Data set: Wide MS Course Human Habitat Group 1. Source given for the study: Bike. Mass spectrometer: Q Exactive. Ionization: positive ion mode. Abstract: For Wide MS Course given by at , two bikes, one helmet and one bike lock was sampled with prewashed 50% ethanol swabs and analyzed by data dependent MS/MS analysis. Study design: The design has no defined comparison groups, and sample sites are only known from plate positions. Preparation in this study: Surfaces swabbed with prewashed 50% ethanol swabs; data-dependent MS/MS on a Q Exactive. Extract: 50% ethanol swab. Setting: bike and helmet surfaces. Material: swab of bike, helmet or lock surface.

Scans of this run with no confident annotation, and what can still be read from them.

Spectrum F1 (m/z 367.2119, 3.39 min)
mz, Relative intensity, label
81.071, 0.12, 
93.070, 0.21, C7H9+
95.050, 0.18, C6H7O+
95.087, 0.16, 
99.044, 0.87, C5H7O2+
107.051, 0.17, 
107.086, 0.17, C8H11+
109.065, 0.32, C7H9O+
109.103, 0.11, 
111.081, 0.14, C7H11O+
119.086, 0.13, C9H11+
123.044, 0.12, C7H7O2+
123.081, 0.25, 
125.060, 0.16, C7H9O2+
125.096, 0.13, 
127.077, 0.11, 
133.103, 0.12, 
137.096, 0.20, C9H13O+
149.098, 0.14, 
151.112, 0.11, C10H15O+
165.091, 0.32, C10H13O2+
181.049, 0.33, C9H9O4+ (C11H22O2 lost)
183.102, 0.20, C10H15O3+ (C10H16O3 lost)
267.161, 0.15, 
348.103, 0.17, 
349.200, 0.12, C20H29O5+ (H2O lost)
353.106, 0.12, 
367.211, 1.00, C20H31O6+ (precursor)
-> Likely formula C20H30O6 ([M+H]+, ion C20H31O6+). This scan alone may not settle the call.

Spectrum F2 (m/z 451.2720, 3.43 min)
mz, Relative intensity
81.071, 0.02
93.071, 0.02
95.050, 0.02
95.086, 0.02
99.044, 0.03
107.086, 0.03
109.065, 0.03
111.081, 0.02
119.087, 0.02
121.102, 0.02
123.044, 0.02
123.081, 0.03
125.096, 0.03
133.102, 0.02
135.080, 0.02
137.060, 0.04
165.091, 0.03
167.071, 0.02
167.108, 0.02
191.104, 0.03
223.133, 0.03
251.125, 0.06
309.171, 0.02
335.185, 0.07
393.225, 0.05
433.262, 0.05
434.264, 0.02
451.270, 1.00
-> Losses from the precursor: H2O to 433.262. Fragments with one fitting formula: 167.108 C10H15O2+, 167.071 C9H11O3+, 133.102 C10H13+, 123.044 C7H7O2+, 111.081 C7H11O+, 109.065 C7H9O+, 107.086 C8H11+, 99.044 C5H7O2+, 95.086 C7H11+, 95.050 C6H7O+, 81.071 C6H9+.

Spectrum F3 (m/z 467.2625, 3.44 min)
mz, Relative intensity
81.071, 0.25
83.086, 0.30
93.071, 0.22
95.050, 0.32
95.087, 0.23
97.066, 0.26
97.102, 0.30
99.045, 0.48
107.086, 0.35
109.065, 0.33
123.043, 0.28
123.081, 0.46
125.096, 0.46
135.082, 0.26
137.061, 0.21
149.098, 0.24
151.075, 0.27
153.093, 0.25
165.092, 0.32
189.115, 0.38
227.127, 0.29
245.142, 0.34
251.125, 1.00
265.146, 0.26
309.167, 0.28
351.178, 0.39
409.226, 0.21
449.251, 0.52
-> Losses from the precursor: H2O to 449.251. Fragments with one fitting formula: 109.065 C7H9O+, 107.086 C8H11+, 99.045 C5H7O2+, 97.102 C7H13+, 95.050 C6H7O+, 83.086 C6H11+.

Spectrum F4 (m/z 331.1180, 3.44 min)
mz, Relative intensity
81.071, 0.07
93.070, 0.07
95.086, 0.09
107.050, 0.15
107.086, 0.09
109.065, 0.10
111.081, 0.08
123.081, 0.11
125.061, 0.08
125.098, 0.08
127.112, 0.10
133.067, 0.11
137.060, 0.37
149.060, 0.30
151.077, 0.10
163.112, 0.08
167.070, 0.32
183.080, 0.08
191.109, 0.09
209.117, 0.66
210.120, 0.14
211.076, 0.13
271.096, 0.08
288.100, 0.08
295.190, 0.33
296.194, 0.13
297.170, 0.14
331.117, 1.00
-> Ion formula probably C18H19O6+. This scan alone may not settle the call.

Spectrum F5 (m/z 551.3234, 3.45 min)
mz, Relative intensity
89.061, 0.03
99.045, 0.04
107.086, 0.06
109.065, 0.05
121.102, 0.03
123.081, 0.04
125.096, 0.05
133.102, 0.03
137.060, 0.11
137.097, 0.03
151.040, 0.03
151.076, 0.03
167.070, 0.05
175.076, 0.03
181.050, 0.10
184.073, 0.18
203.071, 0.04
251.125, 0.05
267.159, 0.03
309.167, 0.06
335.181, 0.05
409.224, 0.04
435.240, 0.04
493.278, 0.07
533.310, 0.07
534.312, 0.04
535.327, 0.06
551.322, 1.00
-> Fragments with one fitting formula: 151.076 C9H11O2+, 137.097 C9H13O+, 109.065 C7H9O+, 107.086 C8H11+.

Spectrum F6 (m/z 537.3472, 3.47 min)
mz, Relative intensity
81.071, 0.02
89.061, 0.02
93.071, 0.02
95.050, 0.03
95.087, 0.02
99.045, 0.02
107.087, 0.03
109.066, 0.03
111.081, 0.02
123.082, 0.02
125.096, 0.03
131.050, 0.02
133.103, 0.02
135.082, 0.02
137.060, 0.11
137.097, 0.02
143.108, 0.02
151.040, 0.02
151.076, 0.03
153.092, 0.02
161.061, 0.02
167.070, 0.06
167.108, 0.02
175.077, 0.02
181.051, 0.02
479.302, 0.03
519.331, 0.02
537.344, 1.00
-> Fragments with one fitting formula: 143.108 C8H15O2+.

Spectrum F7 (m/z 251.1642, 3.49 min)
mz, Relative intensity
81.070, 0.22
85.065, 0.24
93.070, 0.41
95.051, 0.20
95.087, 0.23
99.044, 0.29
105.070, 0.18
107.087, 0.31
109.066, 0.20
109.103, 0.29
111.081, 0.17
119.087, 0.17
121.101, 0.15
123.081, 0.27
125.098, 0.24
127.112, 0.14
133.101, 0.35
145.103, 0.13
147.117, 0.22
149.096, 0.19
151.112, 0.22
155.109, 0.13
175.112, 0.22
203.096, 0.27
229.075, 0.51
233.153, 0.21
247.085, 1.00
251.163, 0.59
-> Losses from the precursor: H2O to 233.153. Fragments with one fitting formula: 151.112 C10H15O+, 149.096 C10H13O+, 147.117 C11H15+, 133.101 C10H13+, 127.112 C8H15O+, 111.081 C7H11O+, 105.070 C8H9+, 99.044 C5H7O2+, 93.070 C7H9+, 85.065 C5H9O+, 81.070 C6H9+.

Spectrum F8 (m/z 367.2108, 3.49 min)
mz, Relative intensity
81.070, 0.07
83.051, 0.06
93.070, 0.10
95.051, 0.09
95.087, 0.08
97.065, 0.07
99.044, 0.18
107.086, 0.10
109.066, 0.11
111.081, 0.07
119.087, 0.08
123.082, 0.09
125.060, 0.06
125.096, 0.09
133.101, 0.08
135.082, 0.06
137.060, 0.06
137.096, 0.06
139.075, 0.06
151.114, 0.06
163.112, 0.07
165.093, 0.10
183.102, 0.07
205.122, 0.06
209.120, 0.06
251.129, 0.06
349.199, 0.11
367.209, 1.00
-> Losses from the precursor: H2O to 349.199. Fragments with one fitting formula: 137.096 C9H13O+, 133.101 C10H13+, 125.060 C7H9O2+, 111.081 C7H11O+, 107.086 C8H11+, 99.044 C5H7O2+, 97.065 C6H9O+, 93.070 C7H9+, 81.070 C6H9+.

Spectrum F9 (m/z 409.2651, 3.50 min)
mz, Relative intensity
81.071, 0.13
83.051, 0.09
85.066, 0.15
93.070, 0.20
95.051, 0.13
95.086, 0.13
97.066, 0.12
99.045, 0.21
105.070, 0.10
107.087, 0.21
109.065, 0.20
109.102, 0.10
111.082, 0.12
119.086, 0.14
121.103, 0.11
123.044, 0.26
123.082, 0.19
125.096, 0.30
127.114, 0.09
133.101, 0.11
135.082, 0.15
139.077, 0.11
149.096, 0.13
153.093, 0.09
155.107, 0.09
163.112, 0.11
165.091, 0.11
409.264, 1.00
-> Fragments with one fitting formula: 163.112 C11H15O+, 155.107 C9H15O2+, 149.096 C10H13O+, 133.101 C10H13+, 123.044 C7H7O2+, 119.086 C9H11+, 109.102 C8H13+, 109.065 C7H9O+, 105.070 C8H9+, 99.045 C5H7O2+, 95.086 C7H11+, 93.070 C7H9+.

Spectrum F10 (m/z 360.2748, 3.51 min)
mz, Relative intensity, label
81.071, 0.14, 
85.066, 0.21, 
93.070, 0.29, C7H9+
95.086, 0.18, C7H11+
99.046, 0.24, 
107.086, 0.19, C8H11+
109.066, 0.26, 
109.102, 0.18, C8H13+
111.082, 0.15, 
123.081, 0.25, 
125.096, 0.23, 
133.101, 0.37, C10H13+
135.080, 0.18, 
145.103, 0.11, 
147.117, 0.14, C11H15+
149.096, 0.14, C10H13O+
151.112, 0.40, C10H15O+
153.093, 0.13, 
167.070, 0.33, C9H11O3+ (C10H27NO2 lost)
169.122, 0.55, C10H17O2+ (C9H21NO3 lost)
173.133, 0.11, C13H17+ (C6H21NO5 lost)
175.112, 0.20, C12H15O+ (C7H23NO4 lost)
179.070, 0.15, C10H11O3+ (C9H27NO2 lost)
215.144, 0.14, 
233.153, 0.38, 
251.164, 1.00, 
252.167, 0.18, 
329.102, 0.21, 
-> Ion formula probably C19H38NO5+. This spectrum alone may not be enough to confirm it.

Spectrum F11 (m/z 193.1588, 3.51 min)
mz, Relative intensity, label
81.070, 0.06, C6H9+ (C7H12O lost)
91.055, 0.04, 
93.070, 0.17, C7H9+ (C6H12O lost)
95.086, 0.07, C7H11+ (C6H10O lost)
105.070, 0.13, C8H9+ (C5H12O lost)
107.086, 0.25, C8H11+ (C5H10O lost)
109.102, 0.03, 
119.086, 0.18, C9H11+ (C4H10O lost)
121.101, 0.04, 
123.080, 0.04, 
123.117, 0.05, C9H15+ (C4H6O lost)
133.065, 0.09, 
133.101, 0.34, C10H13+ (C3H8O lost)
134.105, 0.05, 
135.044, 0.07, 
135.081, 0.03, 
135.117, 1.00, C10H15+ (C3H6O lost)
136.120, 0.13, 
137.096, 0.07, C9H13O+ (C4H8 lost)
147.117, 0.05, C11H15+ (C2H6O lost)
161.060, 0.14, 
163.039, 0.06, 
175.148, 0.40, C13H19+ (H2O lost)
176.151, 0.07, 
193.158, 0.21, C13H21O+ (precursor)
-> Likely formula C13H20O ([M+H]+, ion C13H21O+).
Ranked candidates for C13H20O [M+H]+: Ionone, CC(=O)C=CC1C(C)=CCCC1(C)C (0.10); 1-(3-methyl-6-prop-1-en-2-ylcyclohex-2-en-1-yl)propan-2-one, C=C(C)C1CCC(C)=CC1CC(C)=O (0.05); pseudoionone, CC(=O)C=CC=C(C)CCC=C(C)C (0.04); something else (0.81)

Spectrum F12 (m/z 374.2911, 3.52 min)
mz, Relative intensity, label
81.070, 0.49, C6H9+
83.050, 0.49, C5H7O+
85.066, 0.39, 
93.070, 0.47, C7H9+
95.050, 0.50, C6H7O+
95.086, 0.60, C7H11+
99.045, 0.84, C5H7O2+
107.086, 0.79, C8H11+
109.065, 0.51, C7H9O+
109.101, 0.52, C8H13+
111.082, 0.48, 
119.086, 0.37, C9H11+
123.081, 0.69, 
125.096, 1.00, 
127.076, 0.35, C7H11O2+
133.103, 0.33, 
135.080, 0.39, 
137.062, 0.51, 
137.098, 0.32, 
149.096, 0.43, C10H13O+
151.077, 0.36, 
153.091, 0.57, C9H13O2+
155.106, 0.48, C9H15O2+
167.070, 0.36, C9H11O3+
167.107, 0.33, C10H15O2+
275.205, 0.38, 
293.216, 0.62, 
311.221, 0.71, C18H31O4+ (C2H9NO lost)
-> Ion formula probably C20H40NO5+. This spectrum alone may not be enough to confirm it.

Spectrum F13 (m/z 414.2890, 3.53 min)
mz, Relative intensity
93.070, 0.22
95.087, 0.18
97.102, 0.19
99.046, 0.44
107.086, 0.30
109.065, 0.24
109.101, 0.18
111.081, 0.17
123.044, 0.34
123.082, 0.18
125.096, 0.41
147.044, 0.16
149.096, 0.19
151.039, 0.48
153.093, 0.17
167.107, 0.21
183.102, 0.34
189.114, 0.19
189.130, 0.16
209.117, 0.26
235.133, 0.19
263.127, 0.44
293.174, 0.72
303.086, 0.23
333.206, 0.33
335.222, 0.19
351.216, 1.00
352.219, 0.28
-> Fragments with one fitting formula: 149.096 C10H13O+, 123.044 C7H7O2+, 111.081 C7H11O+, 109.101 C8H13+, 109.065 C7H9O+, 107.086 C8H11+, 97.102 C7H13+, 93.070 C7H9+.

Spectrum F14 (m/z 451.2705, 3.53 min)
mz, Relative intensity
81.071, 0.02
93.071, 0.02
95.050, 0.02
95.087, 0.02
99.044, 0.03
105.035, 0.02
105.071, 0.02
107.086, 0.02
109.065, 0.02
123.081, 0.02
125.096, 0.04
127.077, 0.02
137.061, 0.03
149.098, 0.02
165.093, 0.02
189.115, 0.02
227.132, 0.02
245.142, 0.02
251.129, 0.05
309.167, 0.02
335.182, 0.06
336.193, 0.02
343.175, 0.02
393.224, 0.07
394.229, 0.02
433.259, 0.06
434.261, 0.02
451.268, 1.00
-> Losses from the precursor: H2O to 433.259. Fragments with one fitting formula: 109.065 C7H9O+, 107.086 C8H11+, 99.044 C5H7O2+, 95.050 C6H7O+.

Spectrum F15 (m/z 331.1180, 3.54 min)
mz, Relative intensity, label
81.071, 0.09, 
93.070, 0.12, C7H9+
95.086, 0.09, C7H11+
99.046, 0.15, 
107.086, 0.10, C8H11+
109.065, 0.12, C7H9O+
123.081, 0.19, 
125.060, 0.11, C7H9O2+
125.096, 0.10, 
133.101, 0.12, C10H13+ (C8H6O6 lost)
135.082, 0.10, 
137.060, 0.44, C8H9O2+ (C10H10O4 lost)
149.060, 0.30, C9H9O2+ (C9H10O4 lost)
151.112, 0.20, C10H15O+ (C8H4O5 lost)
167.070, 0.41, C9H11O3+ (C9H8O3 lost)
169.125, 0.24, 
175.114, 0.14, 
183.080, 0.10, C13H11O+ (C5H8O5 lost)
209.117, 0.21, 
211.076, 0.13, C14H11O2+ (C4H8O4 lost)
215.143, 0.09, C15H19O+ (C3O5 lost)
233.153, 0.29, 
251.164, 0.75, 
271.096, 0.09, C16H15O4+ (C2H4O2 lost)
288.099, 0.12, C16H16O5+•
295.190, 0.12, 
299.091, 0.18, C17H15O5+ (CH4O lost)
331.117, 1.00, C18H19O6+ (precursor)
-> The ion is C18H19O6+. This scan alone may not settle the call.

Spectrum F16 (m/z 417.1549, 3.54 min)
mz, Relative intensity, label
81.071, 0.05, 
83.050, 0.05, C5H7O+
93.071, 0.05, 
95.051, 0.05, 
95.087, 0.06, 
99.044, 0.33, C5H7O2+
107.050, 0.05, C7H7O+
107.086, 0.06, C8H11+
109.066, 0.07, 
111.082, 0.06, 
123.082, 0.09, 
125.096, 0.07, 
131.051, 0.06, 
163.075, 0.06, C10H11O2+
167.070, 1.00, C9H11O3+
168.074, 0.10, 
173.060, 0.20, C11H9O2+
181.049, 0.54, C9H9O4+
182.053, 0.05, 
191.070, 0.28, C11H11O3+
192.077, 0.05, 
205.086, 0.07, C12H13O3+
213.112, 0.10, C11H17O4+
233.081, 0.09, C13H13O4+ (C9H12O4 lost)
235.096, 0.06, C13H15O4+ (C9H10O4 lost)
330.109, 0.07, 
383.213, 0.06, 
387.143, 0.08, C21H23O7+ (CH2O lost)
-> Likely formula C22H24O8 ([M+H]+, ion C22H25O8+).
Ranked candidates: COc1cc(C2OCC3C(c4cc(OC)c5c(c4)OCO5)OCC23)cc(OC)c1O as [M+H]+ (0.07); COc1cc(C2OCC3C(c4cc(OC)c(O)c(OC)c4)OCC23)cc(C=O)c1O as [M+H]+ (0.04); Ciwujiatone, COc1cc(C(=O)C2COC(c3cc(OC)c(O)c(OC)c3)C2CO)cc(OC)c1O as [M+H-H2O]+ (0.04); 1-Acetoxypinoresinol, COc1cc(C2OCC3(OC(C)=O)C(c4ccc(O)c(OC)c4)OCC23)ccc1O as [M+H]+ (0.04); something else (0.81)

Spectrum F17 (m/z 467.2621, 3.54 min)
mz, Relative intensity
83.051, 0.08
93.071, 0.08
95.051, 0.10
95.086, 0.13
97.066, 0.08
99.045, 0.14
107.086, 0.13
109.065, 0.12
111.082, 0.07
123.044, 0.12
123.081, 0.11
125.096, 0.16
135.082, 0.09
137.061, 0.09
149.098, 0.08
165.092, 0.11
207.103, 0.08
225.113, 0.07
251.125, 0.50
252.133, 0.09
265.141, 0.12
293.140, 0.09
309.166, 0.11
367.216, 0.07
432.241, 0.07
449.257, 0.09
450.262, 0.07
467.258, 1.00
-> Fragments with one fitting formula: 123.044 C7H7O2+, 109.065 C7H9O+, 107.086 C8H11+, 99.045 C5H7O2+, 95.086 C7H11+.

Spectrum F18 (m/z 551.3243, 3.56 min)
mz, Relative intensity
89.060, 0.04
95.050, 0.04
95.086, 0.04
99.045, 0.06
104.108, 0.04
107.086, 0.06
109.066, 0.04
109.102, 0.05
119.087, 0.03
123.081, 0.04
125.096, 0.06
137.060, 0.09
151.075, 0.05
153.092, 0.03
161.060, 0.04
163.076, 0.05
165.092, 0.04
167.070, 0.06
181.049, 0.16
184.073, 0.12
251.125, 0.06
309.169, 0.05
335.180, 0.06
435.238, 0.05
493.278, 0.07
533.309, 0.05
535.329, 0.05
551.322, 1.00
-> Fragments with one fitting formula: 165.092 C10H13O2+, 109.066 C7H9O+, 107.086 C8H11+, 99.045 C5H7O2+, 89.060 C4H9O2+. Often a marker: 89.060 (polyethylene glycol unit); isomers are possible.

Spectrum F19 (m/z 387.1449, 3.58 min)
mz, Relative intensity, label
79.055, 0.23, C6H7+
83.086, 0.63, C6H11+
93.070, 0.20, C7H9+
97.065, 0.36, C6H9O+
97.102, 0.59, C7H13+
99.046, 0.22, 
107.086, 0.33, C8H11+
111.082, 0.40, 
125.061, 0.24, 
125.096, 0.74, 
131.051, 0.21, 
137.060, 0.53, C8H9O2+
143.070, 1.00, C7H11O3+
167.073, 0.88, 
175.097, 0.23, C8H15O4+
181.122, 0.23, C11H17O2+
189.115, 0.46, 
191.070, 0.28, C11H11O3+ (C10H12O4 lost)
195.065, 0.21, C10H11O4+ (C11H12O3 lost)
213.115, 0.22, 
227.131, 0.39, 
305.081, 0.41, C19H13O4+ (C2H10O3 lost)
307.095, 0.24, C19H15O4+ (C2H8O3 lost)
319.096, 0.21, C20H15O4+ (CH8O3 lost)
337.106, 0.53, C20H17O5+ (CH6O2 lost)
338.110, 0.20, 
351.123, 0.25, C21H19O5+ (2 H2O lost)
387.150, 0.35, 
-> The ion is C21H23O7+. This scan alone may not settle the call.
